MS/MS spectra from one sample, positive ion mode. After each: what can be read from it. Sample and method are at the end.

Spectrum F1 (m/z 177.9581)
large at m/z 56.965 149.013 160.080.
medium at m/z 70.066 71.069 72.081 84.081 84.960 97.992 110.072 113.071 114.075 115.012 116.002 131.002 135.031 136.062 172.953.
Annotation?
Neutral losses: HPO3 to 97.992. Observed at 18 s.

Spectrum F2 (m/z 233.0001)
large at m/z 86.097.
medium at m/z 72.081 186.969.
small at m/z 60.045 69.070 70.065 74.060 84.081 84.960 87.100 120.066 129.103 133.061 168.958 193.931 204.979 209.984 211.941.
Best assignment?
Unassigned. Observed at 20 s.

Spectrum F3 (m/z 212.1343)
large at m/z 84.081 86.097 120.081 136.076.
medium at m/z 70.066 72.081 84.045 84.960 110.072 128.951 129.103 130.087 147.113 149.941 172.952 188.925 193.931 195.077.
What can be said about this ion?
No confident match or formula. Observed at 28 s.

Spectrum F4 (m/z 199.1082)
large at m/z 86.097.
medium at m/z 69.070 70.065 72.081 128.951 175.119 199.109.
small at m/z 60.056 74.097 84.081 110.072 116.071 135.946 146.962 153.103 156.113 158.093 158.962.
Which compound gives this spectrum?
Ion formula C9H15N2O3+; adduct and structure open. A better scan would help confirm this. Observed at 29 s.
Assigned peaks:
69.070 = C5H9+ (loss of C4H6N2O3)
70.065 = C4H8N+ (loss of C5H7NO3)
72.081 = C4H10N+ (loss of C5H5NO3)
74.097 = C4H12N+ (loss of C5H3NO3)
84.081 = C5H10N+ (loss of C4H5NO3)
86.097 = C5H12N+ (loss of C4H3NO3)
116.071 = C5H10NO2+ (loss of C4H5NO)
153.103 = C8H13N2O+ (loss of CH2O2)
199.109 = C9H15N2O3+ precursor

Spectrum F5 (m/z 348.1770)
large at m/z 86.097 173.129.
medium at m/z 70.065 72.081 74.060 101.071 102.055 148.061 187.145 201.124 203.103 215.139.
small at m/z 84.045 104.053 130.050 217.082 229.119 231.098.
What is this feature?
Likely formula C14H25N3O7 ([M+H]+, ion C14H26N3O7+). Observed at 31 s.
Ranked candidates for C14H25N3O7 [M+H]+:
0.17 Leu-Ser-Glu, CC(C)CC(N)C(=O)NC(CO)C(=O)NC(CCC(=O)O)C(=O)O
0.83 something else
Assigned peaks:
70.065 = C4H8N+
72.081 = C4H10N+
74.060 = C3H8NO+
84.045 = C4H6NO+
86.097 = C5H12N+
101.071 = C4H9N2O+
102.055 = C4H8NO2+
130.050 = C5H8NO3+
148.061 = C5H10NO4+
173.129 = C8H17N2O2+ (loss of C6H9NO5)
187.145 = C9H19N2O2+ (loss of C5H7NO5)
201.124 = C9H17N2O3+ (loss of C5H9NO4)
203.103 = C8H15N2O4+ (loss of C6H11NO3)
215.139 = C10H19N2O3+ (loss of C4H7NO4)
217.082 = C8H13N2O5+ (loss of C6H13NO2)
229.119 = C10H17N2O4+ (loss of C4H9NO3)
231.098 = C9H15N2O5+ (loss of C5H11NO2)

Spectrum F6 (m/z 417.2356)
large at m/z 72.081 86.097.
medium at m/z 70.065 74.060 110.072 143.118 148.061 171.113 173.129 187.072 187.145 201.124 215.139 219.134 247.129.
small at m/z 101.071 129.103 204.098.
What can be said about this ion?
Likely formula C18H32N4O7 ([M+H]+, ion C18H33N4O7+). Likely class: Polypeptides. A better scan would help confirm this. Observed at 41 s.
Assigned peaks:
70.065 = C4H8N+
72.081 = C4H10N+
74.060 = C3H8NO+
86.097 = C5H12N+
101.071 = C4H9N2O+
110.072 = C5H8N3+
129.103 = C6H13N2O+
143.118 = C7H15N2O+
148.061 = C5H10NO4+
171.113 = C8H15N2O2+
173.129 = C8H17N2O2+
187.072 = C7H11N2O4+
187.145 = C9H19N2O2+
201.124 = C9H17N2O3+
204.098 = C7H14N3O4+
215.139 = C10H19N2O3+
219.134 = C9H19N2O4+ (loss of C9H14N2O3)
247.129 = C10H19N2O5+ (loss of C8H14N2O2)

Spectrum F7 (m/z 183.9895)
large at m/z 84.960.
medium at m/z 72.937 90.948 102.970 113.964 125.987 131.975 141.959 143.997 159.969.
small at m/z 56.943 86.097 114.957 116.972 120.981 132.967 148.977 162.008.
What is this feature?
Reads as inorganic or metal-containing ion. Observed at 42 s.

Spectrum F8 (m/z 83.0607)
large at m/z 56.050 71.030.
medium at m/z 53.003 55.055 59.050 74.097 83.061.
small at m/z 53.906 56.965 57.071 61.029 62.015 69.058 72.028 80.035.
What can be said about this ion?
Likely formula C4H6N2 ([M+H]+, ion C4H7N2+). Observed at 50 s.

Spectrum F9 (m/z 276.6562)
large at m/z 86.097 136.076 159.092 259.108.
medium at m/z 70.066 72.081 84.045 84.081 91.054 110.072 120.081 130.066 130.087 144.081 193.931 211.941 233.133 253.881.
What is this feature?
Small ions: 72.081 C4H10N+, 70.066 C4H8N+. Observed at 76 s.

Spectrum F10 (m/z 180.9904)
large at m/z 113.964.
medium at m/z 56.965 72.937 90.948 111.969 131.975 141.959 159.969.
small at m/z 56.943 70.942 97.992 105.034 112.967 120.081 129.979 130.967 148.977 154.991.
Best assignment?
Reads as inorganic or metal-containing ion. Observed at 92 s.

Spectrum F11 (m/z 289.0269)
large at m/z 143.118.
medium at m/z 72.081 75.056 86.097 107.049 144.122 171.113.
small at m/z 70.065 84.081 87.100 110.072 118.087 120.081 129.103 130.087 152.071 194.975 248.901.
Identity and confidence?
Small ions: 107.049 C7H7O+, 86.097 C5H12N+, 84.081 C5H10N+, 75.056 C2H7N2O+, 72.081 C4H10N+, 70.065 C4H8N+. Observed at 96 s.

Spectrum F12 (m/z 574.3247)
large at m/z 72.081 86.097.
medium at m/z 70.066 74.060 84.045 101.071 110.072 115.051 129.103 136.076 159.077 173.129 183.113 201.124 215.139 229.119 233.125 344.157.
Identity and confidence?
Small ions: 173.129 C8H17N2O2+, 159.077 C6H11N2O3+, 136.076 C8H10NO+, 129.103 C6H13N2O+, 115.051 C4H7N2O2+, 110.072 C5H8N3+, 101.071 C4H9N2O+, 86.097 C5H12N+, 84.045 C4H6NO+, 74.060 C3H8NO+, 72.081 C4H10N+, 70.066 C4H8N+. Tentative formulas, best first: C29H44N5O7+, score 0.16. Observed at 109 s.

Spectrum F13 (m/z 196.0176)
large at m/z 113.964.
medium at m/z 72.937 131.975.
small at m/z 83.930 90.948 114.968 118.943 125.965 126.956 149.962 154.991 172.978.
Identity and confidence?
Reads as inorganic or metal-containing ion. Observed at 120 s.

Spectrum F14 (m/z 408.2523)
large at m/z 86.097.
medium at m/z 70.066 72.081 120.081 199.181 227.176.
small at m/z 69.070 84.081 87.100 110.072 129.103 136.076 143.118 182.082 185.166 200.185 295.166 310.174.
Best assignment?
Small ions: 136.076 C8H10NO+, 129.103 C6H13N2O+, 120.081 C8H10N+, 86.097 C5H12N+, 84.081 C5H10N+, 72.081 C4H10N+, 70.066 C4H8N+. Observed at 131 s.

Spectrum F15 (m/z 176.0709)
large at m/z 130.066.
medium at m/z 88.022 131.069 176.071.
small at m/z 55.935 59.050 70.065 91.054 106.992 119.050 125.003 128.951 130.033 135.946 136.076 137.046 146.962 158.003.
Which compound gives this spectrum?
Likely Indole-3-acetic acid, O=C(O)Cc1c[nH]c2ccccc12 (C10H9NO2, [M+H]+). Likely class: Indoles and derivatives. Observed at 166 s.
Ranked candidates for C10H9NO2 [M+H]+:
0.79 Indole-3-acetic acid, O=C(O)Cc1c[nH]c2ccccc12
0.21 something else
Assigned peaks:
130.066 = C9H8N+ indolylmethyl (quinolinium)
176.071 = C10H10NO2+ precursor

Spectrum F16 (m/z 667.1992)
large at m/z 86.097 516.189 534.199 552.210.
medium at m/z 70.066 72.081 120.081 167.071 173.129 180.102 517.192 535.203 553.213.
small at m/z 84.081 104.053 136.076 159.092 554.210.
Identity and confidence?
Small ions: 173.129 C8H17N2O2+, 159.092 C10H11N2+, 136.076 C8H10NO+, 120.081 C8H10N+, 86.097 C5H12N+, 84.081 C5H10N+, 72.081 C4H10N+, 70.066 C4H8N+. Observed at 194 s.

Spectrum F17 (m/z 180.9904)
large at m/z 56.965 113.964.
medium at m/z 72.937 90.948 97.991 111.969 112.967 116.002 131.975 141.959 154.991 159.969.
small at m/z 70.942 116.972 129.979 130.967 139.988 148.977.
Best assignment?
Reads as inorganic or metal-containing ion. Observed at 197 s.

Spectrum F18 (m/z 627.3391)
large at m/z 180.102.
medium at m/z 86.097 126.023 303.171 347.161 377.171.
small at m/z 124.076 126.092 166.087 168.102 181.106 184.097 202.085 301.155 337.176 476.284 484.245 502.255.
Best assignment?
Likely formula C33H46N4O8 ([M+H]+, ion C33H47N4O8+). Observed at 217 s.
Assigned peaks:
86.097 = C5H12N+
124.076 = C7H10NO+
126.092 = C7H12NO+
166.087 = C9H12NO2+
168.102 = C9H14NO2+
180.102 = C10H14NO2+
184.097 = C9H14NO3+
301.155 = C17H21N2O3+
303.171 = C17H23N2O3+
337.176 = C17H25N2O5+
347.161 = C18H23N2O5+
377.171 = C19H25N2O6+
484.245 = C26H34N3O6+ (loss of C7H13NO2)
502.255 = C26H36N3O7+ (loss of C7H11NO)

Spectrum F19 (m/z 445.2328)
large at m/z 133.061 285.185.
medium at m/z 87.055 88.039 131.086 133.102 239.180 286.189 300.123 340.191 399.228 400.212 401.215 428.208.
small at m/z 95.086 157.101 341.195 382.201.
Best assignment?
Likely formula C24H32N2O6 ([M+H]+, ion C24H33N2O6+). Observed at 221 s.
Assigned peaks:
87.055 = C3H7N2O+
88.039 = C3H6NO2+
95.086 = C7H11+
131.086 = C10H11+
133.061 = C4H9N2O3+
133.102 = C10H13+
157.101 = C12H13+
239.180 = C18H23+
285.185 = C19H25O2+ (loss of C5H8N2O4)
300.123 = C17H18NO4+ (loss of C7H15NO2)
340.191 = C21H26NO3+ (loss of C3H7NO3)
382.201 = C23H28NO4+ (loss of CH5NO2)
399.228 = C23H31N2O4+ (loss of CH2O2)
400.212 = C23H30NO5+ (loss of CH3NO)
428.208 = C24H30NO6+ (loss of NH3)

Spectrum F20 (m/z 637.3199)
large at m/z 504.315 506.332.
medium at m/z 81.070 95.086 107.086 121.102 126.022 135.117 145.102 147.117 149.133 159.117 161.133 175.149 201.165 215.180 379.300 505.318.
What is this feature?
Small ions: 161.133 C12H17+, 159.117 C12H15+, 149.133 C11H17+, 147.117 C11H15+, 145.102 C11H13+, 135.117 C10H15+, 121.102 C9H13+, 107.086 C8H11+, 95.086 C7H11+, 81.070 C6H9+. Observed at 281 s.

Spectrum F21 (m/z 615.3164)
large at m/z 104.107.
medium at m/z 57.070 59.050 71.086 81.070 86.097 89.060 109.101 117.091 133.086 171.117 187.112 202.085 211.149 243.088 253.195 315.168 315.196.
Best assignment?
Likely formula C33H44N4O6 ([M+Na]+, ion C33H44N4NaO6+). A better scan would help confirm this. Observed at 321 s.
Ranked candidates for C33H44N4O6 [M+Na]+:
0.13 C=CC1=C(C)C(Cc2[nH]c(CC3=C(CCC(=O)O)C(C)C(=CC4NC(=O)C(C)C4CC)N3)c(CCC(=O)O)c2C)NC1=O
0.87 something else
Assigned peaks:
57.070 = C4H9+
59.050 = C3H7O+
71.086 = C5H11+
81.070 = C6H9+
86.097 = C5H12N+
104.107 = C5H14NO+
109.101 = C8H13+
117.091 = C6H13O2+
171.117 = C13H15+
187.112 = C13H15O+
202.085 = C10H13NNaO2+
211.149 = C16H19+
243.088 = C12H11N4O2+
253.195 = C19H25+
315.196 = C20H27O3+

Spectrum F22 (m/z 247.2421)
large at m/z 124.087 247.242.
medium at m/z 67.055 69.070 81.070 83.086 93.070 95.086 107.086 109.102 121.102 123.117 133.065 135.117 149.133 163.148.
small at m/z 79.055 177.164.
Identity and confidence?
Ion formula C18H31+; adduct and structure open. Observed at 325 s.
Ranked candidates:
0.16 octadeca-7,9,12-trien-6-ol, CCCCCC=CCC=CC=CC(O)CCCCC as [M+H-H2O]+
0.08 octadeca-9,12,15-trien-8-ol, CCC=CCC=CCC=CC(O)CCCCCCC as [M+H-H2O]+
0.06 octadeca-3,6,9,12-tetraene, CCC=CCC=CCC=CCC=CCCCCC as [M+H]+
0.70 something else
Assigned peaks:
67.055 = C5H7+ (loss of C13H24)
69.070 = C5H9+ (loss of C13H22)
79.055 = C6H7+ (loss of C12H24)
81.070 = C6H9+ (loss of C12H22)
83.086 = C6H11+ (loss of C12H20)
93.070 = C7H9+ (loss of C11H22)
95.086 = C7H11+ (loss of C11H20)
107.086 = C8H11+ (loss of C10H20)
109.102 = C8H13+ (loss of C10H18)
121.102 = C9H13+ (loss of C9H18)
123.117 = C9H15+ (loss of C9H16)
135.117 = C10H15+ (loss of C8H16)
149.133 = C11H17+ (loss of C7H14)
163.148 = C12H19+ (loss of C6H12)
177.164 = C13H21+ (loss of C5H10)
247.242 = C18H31+ precursor

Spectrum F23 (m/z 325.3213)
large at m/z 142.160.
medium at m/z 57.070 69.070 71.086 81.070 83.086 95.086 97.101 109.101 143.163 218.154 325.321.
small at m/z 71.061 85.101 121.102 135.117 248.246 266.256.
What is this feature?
Tentative formulas, best first: C20H41N2O+, score 0.55. Top candidate: [M+H]+ of C20H40N2O. If C20H41N2O+: main product ions: 142.160 C9H20N+, 135.117 C10H15+, 121.102 C9H13+, 109.101 C8H13+, 97.101 C7H13+, 95.086 C7H11+, 85.101 C6H13+, 83.086 C6H11+, 81.070 C6H9+, 71.086 C5H11+, 71.061 C3H7N2+, 69.070 C5H9+, 57.070 C4H9+. Observed at 329 s.

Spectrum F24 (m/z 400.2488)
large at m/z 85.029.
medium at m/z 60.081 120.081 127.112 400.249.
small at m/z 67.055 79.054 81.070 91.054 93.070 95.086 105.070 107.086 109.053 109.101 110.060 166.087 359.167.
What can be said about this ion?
Tentatively the lipid CAR 17:7 (C24H33NO4, [M+H]+). Observed at 336 s.
Assigned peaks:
60.081 = C3H10N+
67.055 = C5H7+
79.054 = C6H7+
81.070 = C6H9+
85.029 = C4H5O2+
91.054 = C7H7+
93.070 = C7H9+
95.086 = C7H11+
105.070 = C8H9+
107.086 = C8H11+
109.101 = C8H13+
110.060 = C6H8NO+
120.081 = C8H10N+
127.112 = C8H15O+
166.087 = C9H12NO2+
400.249 = C24H34NO4+ precursor

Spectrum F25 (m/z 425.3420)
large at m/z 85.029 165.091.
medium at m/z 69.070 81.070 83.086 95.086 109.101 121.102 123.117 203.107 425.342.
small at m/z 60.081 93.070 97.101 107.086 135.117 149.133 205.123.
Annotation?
Tentatively alpha-Tocotrienol, CC(C)=CCCC(C)=CCCC(C)=CCCC1(C)CCc2c(C)c(O)c(C)c(C)c2O1 or a related isomer (C29H44O2, [M+H]+). Likely class: Prenol lipids. Observed at 341 s.
Ranked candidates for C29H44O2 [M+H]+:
0.42 alpha-Tocotrienol, CC(C)=CCCC(C)=CCCC(C)=CCCC1(C)CCc2c(C)c(O)c(C)c(C)c2O1
0.06 C=C(CCC=C(C)CCC=C(C)CCC=C(C)C)CCc1c(C)c(O)c(C)c(C)c1O
0.04 C=CC(=C(C)CCC=C(C)CCCC(C)C)C1(C)CCc2c(C)c(O)c(C)c(C)c2O1
0.48 something else
Assigned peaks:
69.070 = C5H9+
81.070 = C6H9+
83.086 = C6H11+
85.029 = C4H5O2+
93.070 = C7H9+
95.086 = C7H11+
97.101 = C7H13+
107.086 = C8H11+
109.101 = C8H13+
121.102 = C9H13+
123.117 = C9H15+
135.117 = C10H15+
149.133 = C11H17+
165.091 = C10H13O2+
203.107 = C13H15O2+
205.123 = C13H17O2+
425.342 = C29H45O2+ precursor

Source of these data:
Sample origin: Mus musculus
MS platform: Q-Exactive
Sample metadata: material: feces
Dataset: assorted dataset
